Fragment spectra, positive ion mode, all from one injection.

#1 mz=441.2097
m/z 121.063 (I 44), m/z 121.101 (I 34) "C9H13+", m/z 123.041 (I 100), m/z 123.081 (I 26) "C8H11O+", m/z 137.060 (I 57), m/z 139.075 (I 36) "C8H11O2+", m/z 164.080 (I 30), m/z 177.088 (I 24), m/z 181.085 (I 35), m/z 193.080 (I 26), m/z 209.074 (I 26), m/z 223.094 (I 43), m/z 235.126 (I 24), m/z 237.109 (I 50), m/z 251.125 (I 33) "C12H20NaO4+", m/z 255.119 (I 33), m/z 295.154 (I 30), m/z 311.147 (I 26)
-> C20H34NaO9+; most likely C20H34O9 as [M+Na]+. No structure assigned. Eluted at 445 s.

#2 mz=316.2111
m/z 81.071 (I 11) "C6H9+", m/z 84.078 (I 7), m/z 102.091 (I 100) "C5H12NO+", m/z 115.038 (I 7) "C5H7O3+", m/z 118.068 (I 5), m/z 123.115 (I 23), m/z 128.104 (I 6), m/z 131.973 (I 6), m/z 163.038 (I 6) "C9H7O3+", m/z 316.212 (I 13) "C16H30NO5+ precursor"
-> C16H30NO5+; most likely C16H29NO5 as [M+H]+. No structure assigned. Class: Fatty Acyls. Eluted at 148 s.
Possible structures for C16H29NO5 [M+H]+ (probability): COC(=O)CCC(=O)OCCN1C(C)(C)CC(O)CC1(C)C: 11%; CC1(C)CC(OC(=O)CCCC(=O)O)CC(C)(C)N1CCO (in silico): 3%; COC(=O)CCC(=O)OC1CC(C)(C)N(CCO)C(C)(C)C1 (in silico): 3%; other: 83%

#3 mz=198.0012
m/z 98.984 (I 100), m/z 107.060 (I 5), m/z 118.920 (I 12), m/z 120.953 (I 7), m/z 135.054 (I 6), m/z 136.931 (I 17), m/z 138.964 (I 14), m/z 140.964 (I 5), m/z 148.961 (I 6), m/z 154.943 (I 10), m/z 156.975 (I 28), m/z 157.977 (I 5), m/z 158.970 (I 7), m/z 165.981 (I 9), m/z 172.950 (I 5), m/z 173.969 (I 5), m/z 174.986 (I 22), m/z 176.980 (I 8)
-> Reads as inorganic or metal-containing ion. Eluted at 17 s.

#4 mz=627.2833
m/z 137.058 (I 11), m/z 311.147 (I 10), m/z 453.228 (I 12), m/z 467.243 (I 13), m/z 468.252 (I 14), m/z 495.267 (I 15) "C32H35N2O3+", m/z 523.272 (I 15), m/z 538.255 (I 19), m/z 539.267 (I 13) "C32H35N4O4+ (C3H4O3 lost)", m/z 540.274 (I 54), m/z 541.279 (I 18), m/z 565.245 (I 14) "C33H33N4O5+ (C2H6O2 lost)", m/z 567.265 (I 44), m/z 568.269 (I 22), m/z 583.295 (I 12) "C34H39N4O5+ (CO2 lost)", m/z 624.032 (I 13), m/z 625.265 (I 28), m/z 627.283 (I 100) "C35H39N4O7+ precursor"
-> Tentative composition C35H39N4O7+. This scan alone may not settle the call. Eluted at 468 s.
Possible structures for C35H38N4O7 [M+H]+ (probability): CCC1c2cc3[nH]c4c(c3C)C(=O)C(O)(C(=O)OC)c4c3nc(cc4[nH]c(cc(n2)C1C)c(C(C)=O)c4C)C(C)C3CCC(=O)O: 25%; other: 75%

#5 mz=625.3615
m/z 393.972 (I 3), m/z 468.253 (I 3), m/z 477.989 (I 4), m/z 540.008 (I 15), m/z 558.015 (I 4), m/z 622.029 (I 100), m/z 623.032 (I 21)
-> The ion is C34H49N4O7+. This scan alone may not settle the call. Much of the strong signal is not assigned to this ion. Eluted at 255 s.

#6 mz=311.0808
m/z 92.049 (I 17) "C6H6N+", m/z 108.044 (I 39) "C6H6NO+", m/z 127.050 (I 4), m/z 141.053 (I 6), m/z 154.061 (I 11) "C6H8N3O2+", m/z 155.068 (I 7), m/z 156.011 (I 31) "C6H6NO2S+", m/z 156.076 (I 100) "C6H10N3O2+", m/z 157.080 (I 6), m/z 173.058 (I 10), m/z 218.023 (I 7) "C6H8N3O4S+ (C6H7N lost)", m/z 230.080 (I 5), m/z 245.103 (I 9) "C12H13N4O2+ (H2O2S lost)", m/z 311.080 (I 11) "C12H15N4O4S+ precursor"
-> Likely Sulfadimethoxine, COc1cc(NS(=O)(=O)c2ccc(N)cc2)nc(OC)n1 (C12H14N4O4S, [M+H]+). Class: Benzene and substituted derivatives. Eluted at 234 s.
Possible structures for C12H14N4O4S [M+H]+ (probability): Sulfadimethoxine, COc1cc(NS(=O)(=O)c2ccc(N)cc2)nc(OC)n1: 79%; sulphamoprine, COc1cc(OC)nc(NS(=O)(=O)c2ccc(N)cc2)n1: 9%; Sulfadoxine, COc1ncnc(NS(=O)(=O)c2ccc(N)cc2)c1OC: 5%; other: 7%

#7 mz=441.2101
m/z 121.062 (I 30), m/z 123.041 (I 100), m/z 137.059 (I 40), m/z 181.085 (I 54), m/z 183.063 (I 25), m/z 193.082 (I 46), m/z 195.098 (I 39), m/z 197.078 (I 42), m/z 209.079 (I 32), m/z 223.094 (I 29), m/z 235.129 (I 29), m/z 237.109 (I 69), m/z 251.126 (I 33) "C12H20NaO4+", m/z 255.119 (I 52), m/z 267.120 (I 29), m/z 295.150 (I 36), m/z 311.145 (I 23) "C14H24NaO6+", m/z 439.229 (I 25)
-> C20H34NaO9+; most likely C20H34O9 as [M+Na]+. No structure assigned. This scan alone may not settle the call. Eluted at 607 s.

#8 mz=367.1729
m/z 109.101 (I 19) "C8H13+", m/z 121.063 (I 24), m/z 123.041 (I 54), m/z 165.050 (I 21), m/z 179.067 (I 57), m/z 179.106 (I 18) "C11H15O2+", m/z 181.083 (I 37), m/z 183.061 (I 22), m/z 193.083 (I 38), m/z 209.078 (I 30), m/z 223.092 (I 26), m/z 237.111 (I 100), m/z 293.136 (I 18), m/z 307.157 (I 19), m/z 309.169 (I 23), m/z 365.159 (I 19), m/z 365.191 (I 36), m/z 367.174 (I 28) "C17H28NaO7+ precursor"
-> C17H28NaO7+; most likely C17H28O7 as [M+Na]+. No structure assigned. This scan alone may not settle the call. Eluted at 590 s.

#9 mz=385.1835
m/z 95.048 (I 12) "C4H8NaO+", m/z 121.062 (I 41), m/z 123.042 (I 70), m/z 125.020 (I 13) "C4H6NaO3+", m/z 137.057 (I 22), m/z 163.073 (I 13), m/z 164.080 (I 14), m/z 179.067 (I 26), m/z 181.082 (I 40), m/z 183.063 (I 60), m/z 195.097 (I 22), m/z 197.077 (I 29), m/z 223.094 (I 20), m/z 225.072 (I 12) "C9H14NaO5+", m/z 237.109 (I 27), m/z 255.121 (I 100), m/z 256.122 (I 17), m/z 295.151 (I 13)
-> Tentative composition C17H30NaO8+. Eluted at 595 s.

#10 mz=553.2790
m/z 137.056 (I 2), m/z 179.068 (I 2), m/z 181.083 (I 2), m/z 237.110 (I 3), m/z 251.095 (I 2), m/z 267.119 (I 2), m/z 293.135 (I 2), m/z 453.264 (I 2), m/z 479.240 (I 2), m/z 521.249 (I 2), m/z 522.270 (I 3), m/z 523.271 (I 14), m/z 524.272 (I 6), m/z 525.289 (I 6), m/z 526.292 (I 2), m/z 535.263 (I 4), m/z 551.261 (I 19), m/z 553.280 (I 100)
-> Tentative composition C30H42NaO8+. This scan alone may not settle the call. Eluted at 404 s.

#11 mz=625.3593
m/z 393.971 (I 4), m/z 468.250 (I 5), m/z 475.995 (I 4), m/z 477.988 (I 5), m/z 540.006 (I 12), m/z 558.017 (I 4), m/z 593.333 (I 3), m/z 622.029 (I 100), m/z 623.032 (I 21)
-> The ion is C34H49N4O7+. This scan alone may not settle the call. Much of the strong signal is not assigned to this ion. Eluted at 248 s.

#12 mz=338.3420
m/z 69.070 (I 53) "C5H9+", m/z 81.070 (I 38) "C6H9+", m/z 83.086 (I 100) "C6H11+", m/z 93.070 (I 51) "C7H9+", m/z 95.086 (I 72) "C7H11+", m/z 97.065 (I 43) "C6H9O+", m/z 97.101 (I 81) "C7H13+", m/z 100.075 (I 39) "C5H10NO+", m/z 107.086 (I 60) "C8H11+", m/z 109.101 (I 50) "C8H13+", m/z 111.081 (I 38) "C7H11O+", m/z 114.091 (I 69) "C6H12NO+", m/z 121.101 (I 62) "C9H13+", m/z 135.117 (I 81) "C10H15+", m/z 139.111 (I 39) "C9H15O+", m/z 149.132 (I 63) "C11H17+", m/z 303.304 (I 40) "C22H39+ (H2O + NH3 lost)", m/z 338.342 (I 51) "C22H44NO+ precursor"
-> C22H44NO+; most likely C22H43NO as [M+H]+. No structure assigned. Class: Fatty Acyls. Eluted at 572 s.

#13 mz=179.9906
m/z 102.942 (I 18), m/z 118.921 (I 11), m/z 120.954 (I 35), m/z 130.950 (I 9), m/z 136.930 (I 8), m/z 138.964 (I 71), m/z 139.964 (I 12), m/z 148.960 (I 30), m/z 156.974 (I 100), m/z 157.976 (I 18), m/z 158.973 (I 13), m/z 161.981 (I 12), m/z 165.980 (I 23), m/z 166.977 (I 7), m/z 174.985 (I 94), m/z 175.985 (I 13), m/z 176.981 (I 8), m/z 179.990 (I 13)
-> Reads as inorganic or metal-containing ion. Eluted at 14 s.

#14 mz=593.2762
m/z 123.041 (I 6), m/z 137.057 (I 3), m/z 181.082 (I 4), m/z 197.076 (I 3), m/z 209.077 (I 3), m/z 237.110 (I 4), m/z 255.119 (I 3), m/z 277.146 (I 2), m/z 309.164 (I 3) "C24H21+", m/z 329.159 (I 2), m/z 460.231 (I 4), m/z 461.227 (I 3) "C27H34NaO5+", m/z 533.256 (I 20) "C32H37O7+ (H5NaO2 lost)", m/z 534.255 (I 6), m/z 535.267 (I 3), m/z 591.290 (I 2), m/z 591.350 (I 3), m/z 593.277 (I 100) "C32H42NaO9+ precursor"
-> Tentative composition C32H42NaO9+. This scan alone may not settle the call. Eluted at 484 s.

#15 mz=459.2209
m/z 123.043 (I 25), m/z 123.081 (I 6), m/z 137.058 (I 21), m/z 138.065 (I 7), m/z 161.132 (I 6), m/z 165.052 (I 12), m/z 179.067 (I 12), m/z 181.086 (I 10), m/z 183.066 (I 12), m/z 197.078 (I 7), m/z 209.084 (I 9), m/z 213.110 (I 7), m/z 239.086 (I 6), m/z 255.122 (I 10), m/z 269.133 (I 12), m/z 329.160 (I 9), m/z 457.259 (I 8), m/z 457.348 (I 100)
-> Probably not a sample metabolite as such: magnesium adduct ion, MgC16H38N3O8Cl+. Eluted at 471 s.

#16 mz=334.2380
m/z 93.070 (I 2) "C7H9+", m/z 137.098 (I 3), m/z 139.008 (I 2), m/z 139.110 (I 3), m/z 146.098 (I 3) "C10H12N+", m/z 160.112 (I 3) "C11H14N+", m/z 162.093 (I 5), m/z 176.105 (I 5), m/z 190.122 (I 10) "C12H16NO+", m/z 251.112 (I 2), m/z 272.202 (I 18) "C18H26NO+ (C2H6O2 lost)", m/z 273.201 (I 3), m/z 290.211 (I 4) "C18H28NO2+ (C2H4O lost)", m/z 334.238 (I 100) "C20H32NO3+ precursor"
-> Tentative composition C20H32NO3+. Eluted at 257 s.

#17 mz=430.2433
m/z 81.072 (I 4), m/z 99.042 (I 5), m/z 102.090 (I 9) "C5H12NO+", m/z 115.039 (I 10) "C5H7O3+", m/z 123.117 (I 20) "C9H15+", m/z 124.121 (I 5), m/z 130.089 (I 4), m/z 159.065 (I 40) "C7H11O4+", m/z 160.067 (I 5), m/z 176.092 (I 4), m/z 216.122 (I 100) "C10H18NO4+", m/z 217.128 (I 9), m/z 242.137 (I 4), m/z 430.247 (I 15) "C21H36NO8+ precursor"
-> Likely COC(=O)CCC(=O)OCCN1C(C)(C)CC(OC(=O)CCC(=O)OC)CC1(C)C (C21H35NO8, [M+H]+). Class: Carboxylic acids and derivatives. Eluted at 207 s.
Possible structures for C21H35NO8 [M+H]+ (probability): COC(=O)CCC(=O)OCCN1C(C)(C)CC(OC(=O)CCC(=O)OC)CC1(C)C: 78%; other: 22%

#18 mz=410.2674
m/z 84.083 (I 4), m/z 98.983 (I 3), m/z 107.086 (I 4), m/z 123.045 (I 4), m/z 123.079 (I 8) "C8H11O+", m/z 155.010 (I 4) "C3H8O5P+", m/z 179.105 (I 3), m/z 201.045 (I 4), m/z 209.078 (I 5), m/z 223.093 (I 7), m/z 237.114 (I 6), m/z 238.252 (I 100) "C16H32N+", m/z 239.256 (I 23), m/z 255.117 (I 5), m/z 256.265 (I 31) "C16H34NO+", m/z 336.225 (I 6), m/z 392.254 (I 4) "C19H39NO5P+ (H2O lost)", m/z 410.264 (I 10) "C19H41NO6P+ precursor"
-> Likely the lipid LPE O-14:1 (C19H40NO6P, [M+H]+). Eluted at 353 s.

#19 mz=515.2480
m/z 123.041 (I 100), m/z 137.059 (I 56), m/z 177.086 (I 26), m/z 179.067 (I 26), m/z 181.084 (I 50), m/z 183.062 (I 22), m/z 193.082 (I 28), m/z 195.100 (I 38), m/z 197.080 (I 41), m/z 209.077 (I 36), m/z 211.092 (I 23), m/z 237.111 (I 41), m/z 239.088 (I 25) "C10H16NaO5+", m/z 255.121 (I 24), m/z 267.121 (I 31), m/z 311.144 (I 23) "C14H24NaO6+", m/z 325.161 (I 25) "C15H26NaO6+", m/z 513.267 (I 24)
-> Tentative composition C23H40NaO11+. This scan alone may not settle the call. Eluted at 581 s.

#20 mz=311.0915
m/z 107.049 (I 14) "C7H7O+", m/z 145.064 (I 4) "C10H9O+", m/z 191.082 (I 7), m/z 194.071 (I 4), m/z 209.098 (I 5) "C15H13O+", m/z 211.076 (I 8) "C14H11O2+", m/z 219.081 (I 17) "C16H11O+ (C2H4O4 lost)", m/z 221.098 (I 6), m/z 223.074 (I 5) "C15H11O2+ (C3H4O3 lost)", m/z 231.081 (I 4), m/z 237.088 (I 9), m/z 238.093 (I 6), m/z 247.075 (I 100) "C17H11O2+ (CH2O2 + H2O lost)", m/z 248.079 (I 20), m/z 263.075 (I 5), m/z 265.083 (I 13), m/z 277.084 (I 5), m/z 311.089 (I 4) "C18H15O5+ precursor"
-> C18H15O5+; most likely C18H14O5 as [M+H]+. No structure assigned. Eluted at 210 s.

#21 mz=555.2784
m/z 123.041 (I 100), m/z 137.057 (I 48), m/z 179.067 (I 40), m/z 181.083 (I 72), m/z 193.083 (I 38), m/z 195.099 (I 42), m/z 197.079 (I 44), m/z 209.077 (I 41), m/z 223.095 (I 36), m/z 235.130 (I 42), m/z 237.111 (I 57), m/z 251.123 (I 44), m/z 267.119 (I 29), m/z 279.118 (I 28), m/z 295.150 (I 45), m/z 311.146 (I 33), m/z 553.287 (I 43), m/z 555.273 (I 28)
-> Ranked ion formulas (unconfirmed): C26H44NaO11+ (90% of fragment height). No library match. Eluted at 610 s.

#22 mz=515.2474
m/z 97.067 (I 36), m/z 121.061 (I 44), m/z 123.041 (I 38), m/z 137.058 (I 36), m/z 139.075 (I 35) "C8H11O2+", m/z 163.071 (I 41), m/z 179.067 (I 34), m/z 181.082 (I 78), m/z 183.060 (I 39), m/z 195.097 (I 32), m/z 197.081 (I 100), m/z 209.077 (I 58), m/z 211.094 (I 38) "C9H16NaO4+", m/z 237.112 (I 83), m/z 255.119 (I 35), m/z 309.136 (I 33), m/z 311.149 (I 31) "C16H23O6+", m/z 325.163 (I 60)
-> Tentative composition C23H40NaO11+. This scan alone may not settle the call. Eluted at 421 s.

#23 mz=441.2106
m/z 97.063 (I 48) "C4H10NaO+", m/z 123.040 (I 100), m/z 123.081 (I 32) "C8H11O+", m/z 139.007 (I 29), m/z 165.049 (I 36), m/z 179.069 (I 49), m/z 193.084 (I 78), m/z 197.078 (I 69), m/z 209.078 (I 40), m/z 235.131 (I 38), m/z 237.109 (I 73), m/z 251.124 (I 62) "C12H20NaO4+", m/z 267.122 (I 37), m/z 269.139 (I 38) "C14H21O5+", m/z 309.127 (I 32), m/z 311.160 (I 30), m/z 381.190 (I 30), m/z 441.210 (I 28) "C20H34NaO9+ precursor"
-> C20H34NaO9+; most likely C20H34O9 as [M+Na]+. No structure assigned. This scan alone may not settle the call. Eluted at 450 s.

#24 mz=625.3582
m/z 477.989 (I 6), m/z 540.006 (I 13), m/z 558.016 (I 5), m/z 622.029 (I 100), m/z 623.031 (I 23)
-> The ion is C34H49N4O7+. This scan alone may not settle the call. Much of the strong signal is not assigned to this ion. Eluted at 251 s.

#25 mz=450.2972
m/z 83.059 (I 7), m/z 95.060 (I 6) "C5H7N2+", m/z 110.071 (I 34) "C5H8N3+", m/z 123.080 (I 9) "C8H11O+", m/z 137.062 (I 10), m/z 156.075 (I 18), m/z 181.084 (I 6), m/z 323.152 (I 5), m/z 404.289 (I 38) "C23H38N3O3+ (CH2O2 lost)", m/z 405.295 (I 9), m/z 406.306 (I 17) "C23H40N3O3+ (CO2 lost)", m/z 448.278 (I 5), m/z 450.299 (I 100) "C24H40N3O5+ precursor"
-> C24H40N3O5+; most likely C24H39N3O5 as [M+H]+. No structure assigned. Class: Carboxylic acids and derivatives. Eluted at 253 s.

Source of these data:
Source: Ceratotherium simum simum
Acquired on: maXis
Preparation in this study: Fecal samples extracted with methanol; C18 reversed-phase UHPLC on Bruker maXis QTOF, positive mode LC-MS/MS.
This injection: extract: methanol; method: C18 UHPLC, Bruker maXis QTOF, positive mode; material: feces
Data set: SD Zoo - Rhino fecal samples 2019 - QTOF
